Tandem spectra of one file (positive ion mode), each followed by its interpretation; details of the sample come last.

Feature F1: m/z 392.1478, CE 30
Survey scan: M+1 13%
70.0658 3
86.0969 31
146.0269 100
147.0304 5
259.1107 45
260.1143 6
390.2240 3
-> Best ion formula, uncertain: C15H26N3O7S+. Retention time: 388 s.
Assigned peaks: 259.1107: C11H19N2O3S+ (loss of C4H7NO4) | 146.0269: C5H8NO2S+ | 86.0969: C5H12N+

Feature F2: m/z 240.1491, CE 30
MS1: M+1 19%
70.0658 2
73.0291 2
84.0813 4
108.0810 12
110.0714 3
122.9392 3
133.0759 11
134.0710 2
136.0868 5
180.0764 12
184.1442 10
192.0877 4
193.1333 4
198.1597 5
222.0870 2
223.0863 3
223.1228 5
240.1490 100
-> Best ion formula, uncertain: C15H18N3+. Retention time: 402 s.

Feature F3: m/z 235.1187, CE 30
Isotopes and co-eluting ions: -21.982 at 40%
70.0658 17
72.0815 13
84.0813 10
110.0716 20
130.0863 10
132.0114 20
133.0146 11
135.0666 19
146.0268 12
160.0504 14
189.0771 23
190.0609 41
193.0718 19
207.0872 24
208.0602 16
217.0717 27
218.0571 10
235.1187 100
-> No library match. Formula: undetermined. Precursor loses C2H4 to 207.0872, C3H6 to 193.0718, C2H7N to 190.0609, C2H6O to 189.0771. Fragments with one fitting formula: 135.0666 C6H7N4+, 110.0716 C5H8N3+, 84.0813 C5H10N+, 72.0815 C4H10N+, 70.0658 C4H8N+. Often a marker: 110.0716 (histidine immonium), 84.0813 (lysine or pipecolate immonium), 70.0658 (proline immonium); isomers are possible. Retention time: 389 s.

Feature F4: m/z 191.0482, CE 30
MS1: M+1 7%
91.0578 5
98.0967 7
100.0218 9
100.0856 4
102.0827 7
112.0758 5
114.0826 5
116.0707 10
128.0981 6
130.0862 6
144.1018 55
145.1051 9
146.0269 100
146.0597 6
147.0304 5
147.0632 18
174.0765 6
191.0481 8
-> Ion C6H11N2O3S+, likely [M+H]+ of C6H10N2O3S; structure open. Class: Carboxylic acids and derivatives. Retention time: 393 s.
Assigned peaks: 191.0481: C6H11N2O3S+ precursor | 146.0269: C5H8NO2S+ (loss of CH3NO) | 116.0707: C5H10NO2+ (loss of CHNOS) | 112.0758: C6H10NO+ (loss of HNO2S) | 100.0218: C4H6NS+ (loss of C2H5NO3) | 91.0578: C4H11S+ (loss of C2N2O3)

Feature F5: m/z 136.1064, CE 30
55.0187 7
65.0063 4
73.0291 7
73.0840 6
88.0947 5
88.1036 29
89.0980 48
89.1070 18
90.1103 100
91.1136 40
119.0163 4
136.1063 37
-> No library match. Formula: undetermined. Fragments with one fitting formula: 89.1070 C4H13N2+. The spectrum may be mixed. Retention time: 387 s.

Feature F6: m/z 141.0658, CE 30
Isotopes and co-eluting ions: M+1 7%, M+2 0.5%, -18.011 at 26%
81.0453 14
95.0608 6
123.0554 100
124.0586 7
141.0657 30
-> Tentatively imidazole propionate, O=C(O)CCc1c[nH]cn1 (C6H8N2O2, [M+H]+). Class: Azoles. Retention time: 393 s.
Assigned peaks: 141.0657: C6H9N2O2+ precursor | 123.0554: C6H7N2O+ (loss of H2O) | 95.0608: C5H7N2+ (loss of CH2O2) | 81.0453: C4H5N2+ (loss of C2H4O2)
Candidates for C6H8N2O2 [M+H]+, with the chance of each: 0.53 imidazole propionate, O=C(O)CCc1c[nH]cn1 | 0.05 2-(1,2-dihydropyrazin-2-yl)acetic acid, O=C(O)CC1C=NC=CN1 | 0.42 not listed

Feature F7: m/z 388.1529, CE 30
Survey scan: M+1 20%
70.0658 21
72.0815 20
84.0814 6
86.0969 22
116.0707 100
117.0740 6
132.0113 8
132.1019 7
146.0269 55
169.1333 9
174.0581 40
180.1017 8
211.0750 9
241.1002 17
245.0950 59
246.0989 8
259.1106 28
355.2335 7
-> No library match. Tentative formulas, best first: C16H26N3O6S+ 0.40. Precursor loses C5H7NO3 to 259.1106. Fragments with one fitting formula: 132.1019 C6H14NO2+, 116.0707 C5H10NO2+, 86.0969 C5H12N+, 84.0814 C5H10N+, 72.0815 C4H10N+, 70.0658 C4H8N+. Often a marker: 86.0969 (leucine or isoleucine immonium), 70.0658 (proline immonium); isomers are possible. Retention time: 385 s.

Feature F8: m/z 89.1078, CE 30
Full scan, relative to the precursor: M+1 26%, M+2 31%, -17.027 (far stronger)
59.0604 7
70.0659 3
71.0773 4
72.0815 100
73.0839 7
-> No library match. Formula: undetermined. Precursor loses NH3 to 72.0815. Fragments with one fitting formula: 72.0815 C4H10N+, 59.0604 C2H7N2+. Retention time: 405 s.

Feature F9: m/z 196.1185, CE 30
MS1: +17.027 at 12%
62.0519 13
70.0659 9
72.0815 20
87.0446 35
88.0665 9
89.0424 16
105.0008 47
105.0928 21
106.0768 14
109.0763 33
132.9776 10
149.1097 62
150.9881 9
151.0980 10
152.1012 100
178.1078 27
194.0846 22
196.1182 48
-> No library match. Formula: undetermined. Precursor loses H2O to 178.1078. Fragments with one fitting formula: 151.0980 C7H11N4+, 109.0763 C6H9N2+, 72.0815 C4H10N+. Retention time: 392 s.

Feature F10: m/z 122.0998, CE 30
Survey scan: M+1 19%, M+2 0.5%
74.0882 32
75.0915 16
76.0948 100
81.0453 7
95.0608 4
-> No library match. Formula: undetermined. Precursor loses CH2O2 to 76.0948. Retention time: 390 s.

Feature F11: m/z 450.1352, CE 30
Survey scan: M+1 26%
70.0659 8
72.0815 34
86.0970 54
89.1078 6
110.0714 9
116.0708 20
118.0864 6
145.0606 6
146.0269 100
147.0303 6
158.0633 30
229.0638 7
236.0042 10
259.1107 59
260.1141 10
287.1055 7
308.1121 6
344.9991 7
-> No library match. Formula: undetermined. Fragments with one fitting formula: 145.0606 C5H9N2O3+, 118.0864 C5H12NO2+, 116.0708 C5H10NO2+, 110.0714 C5H8N3+, 89.1078 C4H13N2+, 86.0970 C5H12N+, 72.0815 C4H10N+, 70.0659 C4H8N+. Often a marker: 86.0970 (leucine or isoleucine immonium); isomers are possible. Retention time: 398 s.

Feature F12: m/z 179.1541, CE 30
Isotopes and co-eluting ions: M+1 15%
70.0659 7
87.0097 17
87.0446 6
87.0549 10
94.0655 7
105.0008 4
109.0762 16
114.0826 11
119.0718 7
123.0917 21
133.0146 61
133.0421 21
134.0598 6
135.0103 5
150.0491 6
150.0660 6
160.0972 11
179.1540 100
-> Ion C11H19N2+, likely [M+H]+ of C11H18N2; structure open. Retention time: 385 s.

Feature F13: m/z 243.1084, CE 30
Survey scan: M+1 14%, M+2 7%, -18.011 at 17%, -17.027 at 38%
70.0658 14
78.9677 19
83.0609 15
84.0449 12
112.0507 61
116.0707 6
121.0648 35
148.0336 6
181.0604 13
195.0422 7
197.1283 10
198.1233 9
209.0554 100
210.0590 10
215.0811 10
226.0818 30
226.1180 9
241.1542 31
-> Composition C9H15N4O4+; not identified further. Retention time: 384 s.
Assigned peaks: 226.0818: C9H12N3O4+ (loss of NH3) | 181.0604: C8H9N2O3+ (loss of CH6N2O) | 116.0707: C5H10NO2+ (loss of C4H5N3O2) | 112.0507: C4H6N3O+ (loss of C5H9NO3) | 84.0449: C4H6NO+ (loss of C5H9N3O3) | 83.0609: C4H7N2+ (loss of C5H8N2O4) | 70.0658: C4H8N+ (loss of C5H7N3O4)

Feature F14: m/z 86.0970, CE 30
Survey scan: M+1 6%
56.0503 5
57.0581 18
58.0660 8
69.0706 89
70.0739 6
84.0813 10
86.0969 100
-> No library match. Formula: undetermined. Precursor loses NH3 to 69.0706. Fragments with one fitting formula: 84.0813 C5H10N+, 69.0706 C5H9+. Retention time: 384 s.

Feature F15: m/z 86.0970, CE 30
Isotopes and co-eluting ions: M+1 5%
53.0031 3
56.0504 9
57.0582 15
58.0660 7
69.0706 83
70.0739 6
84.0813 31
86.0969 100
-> Ion C5H12N+, likely [M+H]+ of C5H11N; structure open. Retention time: 396 s.
Assigned peaks: 86.0969: C5H12N+ precursor | 69.0706: C5H9+ (loss of NH3) | 58.0660: C3H8N+ (loss of C2H4) | 56.0504: C3H6N+ (loss of C2H6)
Candidates for C5H11N [M+H]+, with the chance of each: 0.19 Piperidine, C1CCNCC1 | 0.06 Cyclopentylamine, NC1CCCC1 | 0.75 not listed

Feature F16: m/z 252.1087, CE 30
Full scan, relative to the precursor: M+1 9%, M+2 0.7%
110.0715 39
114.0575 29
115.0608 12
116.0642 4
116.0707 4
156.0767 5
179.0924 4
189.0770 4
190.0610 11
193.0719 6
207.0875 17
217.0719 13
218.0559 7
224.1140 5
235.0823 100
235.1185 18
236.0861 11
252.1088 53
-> Ion C10H14N5O3+, likely [M+H]+ of C10H13N5O3; structure open. Class: Carboxylic acids and derivatives. Retention time: 391 s.
Assigned peaks: 252.1088: C10H14N5O3+ precursor | 235.0823: C10H11N4O3+ (loss of NH3) | 224.1140: C9H14N5O2+ (loss of CO) | 217.0719: C10H9N4O2+ (loss of H2O + NH3) | 207.0875: C9H11N4O2+ (loss of CH3NO) | 193.0719: C8H9N4O2+ (loss of C2H5NO) | 190.0610: C9H8N3O2+ (loss of CH6N2O) | 179.0924: C8H11N4O+ (loss of C2H3NO2) | 156.0767: C6H10N3O2+ (loss of C4H4N2O) | 116.0707: C5H10NO2+ (loss of C5H4N4O) | 110.0715: C5H8N3+ (loss of C5H6N2O3)
Candidates, with the chance of each: 0.20 NC(=O)CC1NC(=O)C(Cc2cnc[nH]2)NC1=O as [M+H]+ (in silico) | 0.04 Asparaginyl-Histidine, NC(=O)CC(N)C(=O)NC(Cc1c[nH]cn1)C(=O)O as [M+H-H2O]+ | 0.76 not listed

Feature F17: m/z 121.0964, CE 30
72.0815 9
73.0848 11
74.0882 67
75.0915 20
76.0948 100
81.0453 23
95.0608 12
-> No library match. Formula: undetermined. Fragments with one fitting formula: 72.0815 C4H10N+. Retention time: 405 s.

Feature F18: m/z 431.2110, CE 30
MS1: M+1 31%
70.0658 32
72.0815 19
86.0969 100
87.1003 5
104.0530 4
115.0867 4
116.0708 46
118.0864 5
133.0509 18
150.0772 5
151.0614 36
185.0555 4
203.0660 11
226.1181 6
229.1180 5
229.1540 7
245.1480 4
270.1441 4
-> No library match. Formula: undetermined. Fragments with one fitting formula: 151.0614 C6H7N4O+, 133.0509 C6H5N4+, 118.0864 C5H12NO2+, 116.0708 C5H10NO2+, 86.0969 C5H12N+, 72.0815 C4H10N+, 70.0658 C4H8N+. Often a marker: 86.0969 (leucine or isoleucine immonium), 70.0658 (proline immonium); isomers are possible. Retention time: 402 s.

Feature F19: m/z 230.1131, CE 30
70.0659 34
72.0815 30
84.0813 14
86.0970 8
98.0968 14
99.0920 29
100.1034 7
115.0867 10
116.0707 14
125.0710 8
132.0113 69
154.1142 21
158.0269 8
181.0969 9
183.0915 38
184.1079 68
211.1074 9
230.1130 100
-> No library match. Formula: undetermined. Precursor loses CH2O2 to 184.1079. Fragments with one fitting formula: 125.0710 C6H9N2O+, 116.0707 C5H10NO2+, 115.0867 C5H11N2O+, 99.0920 C5H11N2+, 98.0968 C6H12N+, 86.0970 C5H12N+, 84.0813 C5H10N+, 72.0815 C4H10N+, 70.0659 C4H8N+. Often a marker: 84.0813 (lysine or pipecolate immonium), 70.0659 (proline immonium); isomers are possible. The spectrum may be mixed. Retention time: 388 s.

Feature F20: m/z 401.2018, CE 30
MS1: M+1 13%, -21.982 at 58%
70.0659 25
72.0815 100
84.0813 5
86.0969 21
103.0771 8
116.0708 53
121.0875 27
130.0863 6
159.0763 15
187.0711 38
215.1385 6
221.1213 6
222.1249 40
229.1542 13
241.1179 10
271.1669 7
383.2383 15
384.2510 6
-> Ion C17H29N4O7+, likely [M+H]+ of C17H28N4O7; structure open. Retention time: 397 s.
Assigned peaks: 241.1179: C11H17N2O4+ (loss of C6H12N2O3) | 229.1542: C11H21N2O3+ (loss of C6H8N2O4) | 222.1249: C11H16N3O2+ (loss of C6H13NO5) | 215.1385: C10H19N2O3+ (loss of C7H10N2O4) | 187.0711: C7H11N2O4+ | 159.0763: C6H11N2O3+ | 130.0863: C6H12NO2+ | 116.0708: C5H10NO2+ | 86.0969: C5H12N+ | 84.0813: C5H10N+ | 72.0815: C4H10N+ | 70.0659: C4H8N+

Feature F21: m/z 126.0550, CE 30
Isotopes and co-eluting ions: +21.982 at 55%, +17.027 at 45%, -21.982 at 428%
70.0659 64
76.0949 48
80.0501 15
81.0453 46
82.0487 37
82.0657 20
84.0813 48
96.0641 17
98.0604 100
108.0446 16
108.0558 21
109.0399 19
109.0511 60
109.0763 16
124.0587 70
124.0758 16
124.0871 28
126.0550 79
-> Composition C6H8NO2+; not identified further. Retention time: 387 s.

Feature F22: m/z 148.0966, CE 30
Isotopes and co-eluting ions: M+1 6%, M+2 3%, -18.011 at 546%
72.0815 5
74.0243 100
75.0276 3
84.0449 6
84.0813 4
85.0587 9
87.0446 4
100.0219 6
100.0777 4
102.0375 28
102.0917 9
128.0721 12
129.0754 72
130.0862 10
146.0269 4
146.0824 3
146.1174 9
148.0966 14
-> Composition C6H14NO3+; not identified further. Retention time: 400 s.

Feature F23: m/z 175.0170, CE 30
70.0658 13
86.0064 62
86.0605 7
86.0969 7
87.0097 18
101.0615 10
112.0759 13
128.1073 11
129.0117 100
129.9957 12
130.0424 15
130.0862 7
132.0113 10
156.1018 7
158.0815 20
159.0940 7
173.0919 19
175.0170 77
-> Best ion formula, uncertain: C5H7N2O3S+. Retention time: 400 s.
Assigned peaks: 175.0170: C5H7N2O3S+ precursor | 132.0113: C4H6NO2S+ (loss of HNCO) | 129.9957: C4H4NO2S+ (loss of CH3NO) | 129.0117: C4H5N2OS+ (loss of CH2O2) | 86.0064: C3H4NS+ (loss of C2H3NO3)

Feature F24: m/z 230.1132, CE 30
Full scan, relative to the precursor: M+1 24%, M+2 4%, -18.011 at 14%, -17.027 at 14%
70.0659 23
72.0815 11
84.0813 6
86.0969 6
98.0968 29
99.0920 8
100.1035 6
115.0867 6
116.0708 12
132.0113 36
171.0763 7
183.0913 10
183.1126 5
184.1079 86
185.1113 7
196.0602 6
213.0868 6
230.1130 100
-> Ion C9H16N3O4+, likely [M+H]+ of C9H15N3O4; structure open. Retention time: 398 s.
Assigned peaks: 230.1130: C9H16N3O4+ precursor | 213.0868: C9H13N2O4+ (loss of NH3) | 184.1079: C8H14N3O2+ (loss of CH2O2) | 171.0763: C7H11N2O3+ (loss of C2H5NO) | 116.0708: C5H10NO2+ (loss of C4H6N2O2) | 115.0867: C5H11N2O+ (loss of C4H5NO3) | 99.0920: C5H11N2+ (loss of C4H5NO4) | 98.0968: C6H12N+ (loss of C3H4N2O4) | 86.0969: C5H12N+ (loss of C4H4N2O4) | 84.0813: C5H10N+ (loss of C4H6N2O4) | 72.0815: C4H10N+ (loss of C5H6N2O4) | 70.0659: C4H8N+ (loss of C5H8N2O4)

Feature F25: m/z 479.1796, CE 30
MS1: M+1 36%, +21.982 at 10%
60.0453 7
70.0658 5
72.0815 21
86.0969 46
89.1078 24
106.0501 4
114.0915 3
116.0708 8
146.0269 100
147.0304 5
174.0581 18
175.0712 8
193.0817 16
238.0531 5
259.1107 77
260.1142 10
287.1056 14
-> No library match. Formula: undetermined. Fragments with one fitting formula: 116.0708 C5H10NO2+, 89.1078 C4H13N2+, 86.0969 C5H12N+, 72.0815 C4H10N+, 70.0658 C4H8N+. Often a marker: 86.0969 (leucine or isoleucine immonium); isomers are possible. Retention time: 383 s.

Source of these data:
Source: Mus musculus gut microbiota
MS platform: Thermo Q Exactive Orbitrap
Material: culture medium of fecal microbiota
Dose: 4 g/L
Time: 24 h
Method: HILIC positive mode
Treatment: 13C-inulin
Run details: matrix: Media
Dataset: Analysis of metabolites in gut microbioal culture media and microbial cells
Accession: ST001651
